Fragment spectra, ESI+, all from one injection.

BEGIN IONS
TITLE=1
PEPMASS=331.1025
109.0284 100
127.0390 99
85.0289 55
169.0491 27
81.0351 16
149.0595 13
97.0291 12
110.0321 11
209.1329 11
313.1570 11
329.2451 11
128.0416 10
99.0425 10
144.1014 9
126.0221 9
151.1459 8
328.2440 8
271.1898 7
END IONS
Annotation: Losses from the precursor: C6H10O5 to 169.0491. Tentative composition C14H19O9+. A better scan would help confirm this. Confidence 0.78. RT 5.0 min.

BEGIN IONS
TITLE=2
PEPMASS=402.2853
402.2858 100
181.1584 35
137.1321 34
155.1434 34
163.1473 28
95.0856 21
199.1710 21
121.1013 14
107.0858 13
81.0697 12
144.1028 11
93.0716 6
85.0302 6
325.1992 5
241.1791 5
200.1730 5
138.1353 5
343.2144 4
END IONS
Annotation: Likely formula C21H39NO6 ([M+H]+, ion C21H40NO6+). Confidence 0.90. RT 4.7 min.

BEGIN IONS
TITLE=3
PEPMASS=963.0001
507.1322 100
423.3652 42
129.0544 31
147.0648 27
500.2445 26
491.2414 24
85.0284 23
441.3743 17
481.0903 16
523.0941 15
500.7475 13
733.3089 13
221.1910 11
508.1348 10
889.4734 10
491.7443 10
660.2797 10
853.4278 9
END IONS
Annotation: By mass alone: 85.0284 C4H5O2+. RT 5.4 min.

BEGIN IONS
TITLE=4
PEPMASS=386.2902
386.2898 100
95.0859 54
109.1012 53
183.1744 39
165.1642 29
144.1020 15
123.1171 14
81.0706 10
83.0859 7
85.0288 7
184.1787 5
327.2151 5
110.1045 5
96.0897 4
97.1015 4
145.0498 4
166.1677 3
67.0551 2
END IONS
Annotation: Likely formula C21H39NO5 ([M+H]+, ion C21H40NO5+). Confidence 0.85. RT 5.4 min.

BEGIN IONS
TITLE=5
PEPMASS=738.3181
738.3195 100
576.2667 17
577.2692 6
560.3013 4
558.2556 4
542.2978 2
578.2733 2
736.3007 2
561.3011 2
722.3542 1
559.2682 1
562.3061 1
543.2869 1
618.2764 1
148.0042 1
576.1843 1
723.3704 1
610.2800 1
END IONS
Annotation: Losses from the precursor: C6H10O5 to 576.2667, C6H12O6 to 558.2556. RT 4.9 min.

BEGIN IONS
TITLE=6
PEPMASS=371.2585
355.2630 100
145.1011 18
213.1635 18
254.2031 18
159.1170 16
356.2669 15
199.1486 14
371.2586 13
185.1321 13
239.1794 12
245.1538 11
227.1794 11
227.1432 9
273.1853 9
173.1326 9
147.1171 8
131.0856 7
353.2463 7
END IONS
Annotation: The ion is C24H35O3+. Confidence 0.99. RT 5.3 min.

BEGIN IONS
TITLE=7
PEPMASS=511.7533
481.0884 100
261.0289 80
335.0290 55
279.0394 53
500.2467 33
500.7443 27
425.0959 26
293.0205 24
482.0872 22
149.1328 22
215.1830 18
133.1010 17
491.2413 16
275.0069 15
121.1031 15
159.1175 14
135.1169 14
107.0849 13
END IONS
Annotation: By mass alone: 159.1175 C12H15+, 149.1328 C11H17+, 135.1169 C10H15+, 133.1010 C10H13+, 107.0849 C8H11+. RT 5.4 min.

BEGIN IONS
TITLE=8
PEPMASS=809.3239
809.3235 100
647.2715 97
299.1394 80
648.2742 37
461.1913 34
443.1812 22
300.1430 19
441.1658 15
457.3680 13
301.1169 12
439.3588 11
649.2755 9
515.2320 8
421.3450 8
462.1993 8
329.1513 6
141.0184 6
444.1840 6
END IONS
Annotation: Losses from the precursor: C6H10O5 to 647.2715. Tentative composition C40H49N4O14+. Confidence 0.58. RT 5.1 min.

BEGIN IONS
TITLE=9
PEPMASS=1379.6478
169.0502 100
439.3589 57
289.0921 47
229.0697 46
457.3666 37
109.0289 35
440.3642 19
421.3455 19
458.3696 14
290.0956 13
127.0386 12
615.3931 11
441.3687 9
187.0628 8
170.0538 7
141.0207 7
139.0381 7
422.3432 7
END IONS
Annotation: Tentative composition C65H103O31+. Confidence 0.69. RT 4.8 min.

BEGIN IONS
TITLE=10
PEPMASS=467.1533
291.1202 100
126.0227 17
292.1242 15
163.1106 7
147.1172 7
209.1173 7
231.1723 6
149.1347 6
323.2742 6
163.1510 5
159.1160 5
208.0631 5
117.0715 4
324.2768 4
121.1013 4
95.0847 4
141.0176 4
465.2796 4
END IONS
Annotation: Losses from the precursor: C6H8O6 to 291.1202. Tentative composition C20H28NaO11+. Confidence 0.54. RT 4.8 min.

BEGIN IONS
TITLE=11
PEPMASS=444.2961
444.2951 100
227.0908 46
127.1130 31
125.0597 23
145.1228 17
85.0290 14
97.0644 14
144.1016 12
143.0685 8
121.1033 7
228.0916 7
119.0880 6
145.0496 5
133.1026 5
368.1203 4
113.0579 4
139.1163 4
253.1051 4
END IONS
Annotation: Tentative composition C23H42NO7+. Confidence 0.77. RT 4.8 min.

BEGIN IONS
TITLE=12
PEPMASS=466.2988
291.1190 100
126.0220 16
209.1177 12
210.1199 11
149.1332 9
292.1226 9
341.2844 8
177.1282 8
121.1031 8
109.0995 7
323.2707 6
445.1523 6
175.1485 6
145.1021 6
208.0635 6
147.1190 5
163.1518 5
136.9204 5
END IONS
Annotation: The ion is C26H44NO4S+. A better scan would help confirm this. Much of the strong signal is not assigned to this ion. RT 4.8 min.

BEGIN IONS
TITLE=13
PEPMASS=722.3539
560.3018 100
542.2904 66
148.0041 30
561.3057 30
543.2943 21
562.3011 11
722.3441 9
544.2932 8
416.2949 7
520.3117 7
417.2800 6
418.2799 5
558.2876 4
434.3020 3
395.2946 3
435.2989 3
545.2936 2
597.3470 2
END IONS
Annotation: Losses from the precursor: C6H10O5 to 560.3018, C6H12O6 to 542.2904. RT 4.9 min.

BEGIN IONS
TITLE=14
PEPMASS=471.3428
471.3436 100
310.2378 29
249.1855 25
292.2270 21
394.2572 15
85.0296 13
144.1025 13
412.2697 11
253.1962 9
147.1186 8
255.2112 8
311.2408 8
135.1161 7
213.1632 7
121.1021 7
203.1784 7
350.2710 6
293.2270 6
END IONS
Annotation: Losses from the precursor: C3H9N to 412.2697. By mass alone: 144.1025 C7H14NO2+, 121.1021 C9H13+. Formula candidates: C25H47N2O6+ (60% of fragment height). RT 4.6 min.

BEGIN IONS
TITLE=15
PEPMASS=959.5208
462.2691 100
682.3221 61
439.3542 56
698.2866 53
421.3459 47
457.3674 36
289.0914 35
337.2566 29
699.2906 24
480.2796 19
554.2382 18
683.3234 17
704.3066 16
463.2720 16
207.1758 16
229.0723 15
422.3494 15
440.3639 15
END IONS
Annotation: The ion is C48H79O19+. A better scan would help confirm this. RT 4.6 min.

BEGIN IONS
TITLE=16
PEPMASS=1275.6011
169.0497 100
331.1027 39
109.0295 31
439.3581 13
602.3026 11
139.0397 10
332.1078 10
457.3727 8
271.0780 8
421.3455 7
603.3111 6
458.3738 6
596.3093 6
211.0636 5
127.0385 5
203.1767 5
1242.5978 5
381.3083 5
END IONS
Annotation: Tentatively Soyasaponin Af, CC(=O)OCC1OC(OC2C(O)COC(OC3C(O)C(C)(C)CC4C5=CCC6C7(C)CCC(OC8OC(C(=O)O)C(O)C(O)C8OC8OC(CO)C(O)C(O)C8O)C(C)(CO)C7CCC6(C)C5(C)CCC43C)C2O)C(OC(C)=O)C(OC(C)=O)C1OC(C)=O or a related isomer (C61H94O28, [M+H]+). Another ion of the same compound would help confirm this. Confidence 0.58. RT 5.2 min.

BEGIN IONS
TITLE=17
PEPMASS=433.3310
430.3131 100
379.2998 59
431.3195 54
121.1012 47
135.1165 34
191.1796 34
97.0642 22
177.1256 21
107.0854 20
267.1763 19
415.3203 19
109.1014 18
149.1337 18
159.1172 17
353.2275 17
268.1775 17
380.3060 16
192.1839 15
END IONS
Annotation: Losses from the precursor: H2O to 415.3203, 3 H2O to 379.2998. Tentative composition C27H45O4+. A better scan would help confirm this. Confidence 0.69. RT 5.1 min.
Possible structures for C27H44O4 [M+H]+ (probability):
- Calcitetrol, C=C1C(=CC=C2CCCC3(C)C2CCC3C(C)CCC(O)C(C)(C)O)CC(O)CC1O, p=0.20
- 1alpha,23S,25-trihydroxycholecalciferol, C=C1C(=CC=C2CCCC3(C)C2CCC3C(C)CC(O)CC(C)(C)O)CC(O)CC1O, p=0.05
- CC(CCCC(C)(C)O)C1CCC2C(=CC3OOCC4=C3CC(O)CC4)CCCC21C, p=0.05
- not listed, p=0.70

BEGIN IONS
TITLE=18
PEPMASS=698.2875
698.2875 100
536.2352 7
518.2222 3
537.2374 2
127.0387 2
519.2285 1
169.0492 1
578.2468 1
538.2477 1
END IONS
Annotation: Losses from the precursor: C6H10O5 to 536.2352. Formula candidates: C29H48NO18+ (100% of fragment height). Under C29H48NO18+: fragment formulas: 536.2352 C23H38NO13+, 127.0387 C6H7O3+. RT 4.6 min.

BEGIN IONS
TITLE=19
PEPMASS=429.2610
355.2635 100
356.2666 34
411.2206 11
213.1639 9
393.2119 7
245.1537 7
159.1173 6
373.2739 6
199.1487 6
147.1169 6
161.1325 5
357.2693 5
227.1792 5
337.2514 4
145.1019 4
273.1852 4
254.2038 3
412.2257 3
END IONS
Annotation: Tentative composition C24H38NaO5+. A better scan would help confirm this. Confidence 0.75. RT 5.3 min.

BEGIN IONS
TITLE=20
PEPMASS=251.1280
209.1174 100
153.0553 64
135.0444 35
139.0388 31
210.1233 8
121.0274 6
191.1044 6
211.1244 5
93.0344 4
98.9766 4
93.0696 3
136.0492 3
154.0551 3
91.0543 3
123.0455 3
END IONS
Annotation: Losses from the precursor: C2H2O to 209.1174. Likely formula C14H18O4 ([M+H]+, ion C14H19O4+). Confidence 0.79. RT 4.8 min.

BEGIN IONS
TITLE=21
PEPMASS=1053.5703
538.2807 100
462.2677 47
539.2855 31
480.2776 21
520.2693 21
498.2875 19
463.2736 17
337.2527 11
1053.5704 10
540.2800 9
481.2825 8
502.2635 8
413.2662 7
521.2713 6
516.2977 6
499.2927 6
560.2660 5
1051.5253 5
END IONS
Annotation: The ion is C52H90N2NaO14S2+. Much of the strong signal is not assigned to this ion. RT 4.6 min.

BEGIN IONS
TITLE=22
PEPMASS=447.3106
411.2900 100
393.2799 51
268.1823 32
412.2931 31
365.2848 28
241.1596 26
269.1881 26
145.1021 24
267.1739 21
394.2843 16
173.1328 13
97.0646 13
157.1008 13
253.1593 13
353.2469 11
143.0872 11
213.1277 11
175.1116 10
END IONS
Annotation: Losses from the precursor: 2 H2O to 411.2900, 3 H2O to 393.2799. Tentatively 7alpha,12alpha-dihydroxy-3-oxocholest-4-en-27-oic acid, CC(CCCC(C)C1CCC2C3C(O)CC4=CC(=O)CCC4(C)C3CC(O)C12C)C(=O)O (C27H42O5, [M+H]+). Confidence 0.59. RT 5.2 min.
Possible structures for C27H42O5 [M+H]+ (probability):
- 7alpha,12alpha-dihydroxy-3-oxocholest-4-en-27-oic acid, CC(CCCC(C)C1CCC2C3C(O)CC4=CC(=O)CCC4(C)C3CC(O)C12C)C(=O)O, p=0.59
- CC(CCC(=O)C(C)(C)O)C1CCC2C3C(O)CC4=CC(=O)CCC4(C)C3CC(O)C12C, p=0.05
- not listed, p=0.36

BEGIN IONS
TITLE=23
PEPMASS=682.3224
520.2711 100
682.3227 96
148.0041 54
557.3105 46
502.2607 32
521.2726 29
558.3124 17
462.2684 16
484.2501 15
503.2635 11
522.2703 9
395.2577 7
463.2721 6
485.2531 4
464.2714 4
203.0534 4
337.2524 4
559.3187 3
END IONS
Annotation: Losses from the precursor: C6H10O5 to 520.2711, C6H12O6 to 502.2607. Likely formula C32H53NO11S ([M+Na]+, ion C32H53NNaO11S+). Confidence 0.89. RT 4.6 min.
Possible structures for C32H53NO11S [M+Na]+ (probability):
- CC(CCC(=O)NCCS(=O)(=O)O)C1CCC2C3C(=O)CC4CC(OC5OC(CO)C(O)C(O)C5O)CCC4(C)C3CCC12C (in silico), p=0.14
- CC(CCC(=O)NCCS(=O)(=O)O)C1CCC2C3C(OC4OC(CO)C(O)C(O)C4O)CC4CC(=O)CCC4(C)C3CCC12C (in silico), p=0.04
- not listed, p=0.82

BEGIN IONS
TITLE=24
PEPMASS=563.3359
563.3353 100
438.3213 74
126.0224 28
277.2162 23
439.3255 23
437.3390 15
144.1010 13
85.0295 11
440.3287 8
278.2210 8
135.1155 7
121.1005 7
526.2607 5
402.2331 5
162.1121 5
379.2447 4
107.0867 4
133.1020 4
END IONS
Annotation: Tentative composition C27H51N2O8S+. Confidence 0.72. RT 5.0 min.
Possible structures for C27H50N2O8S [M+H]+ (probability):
- C[N+](C)(C)CC(CC(=O)[O-])OC(=O)CCCCCCCC=CCCCCCCCC(=O)NCCS(=O)(=O)O (in silico), p=0.18
- not listed, p=0.82

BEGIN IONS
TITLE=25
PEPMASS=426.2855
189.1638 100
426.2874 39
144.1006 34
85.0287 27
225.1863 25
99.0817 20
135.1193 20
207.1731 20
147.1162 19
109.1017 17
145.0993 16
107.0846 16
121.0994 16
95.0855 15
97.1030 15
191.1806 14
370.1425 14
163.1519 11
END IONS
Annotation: Fragments: 225.1863 C14H25O2+, 189.1638 C14H21+, 85.0287 C4H5O2+. Tentative composition C23H40NO6+. Confidence 0.79. RT 4.7 min.

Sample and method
Species: Acinonyx jubatus
Mass spectrometer: maXis
Sample: material: feces; method: C18 UHPLC, maXis Q-TOF, positive mode; extract: 50% methanol; treatment: beef-only diet
Project: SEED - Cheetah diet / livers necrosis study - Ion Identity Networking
Keywords: cheetah, liver, diet, food, fecal
MassIVE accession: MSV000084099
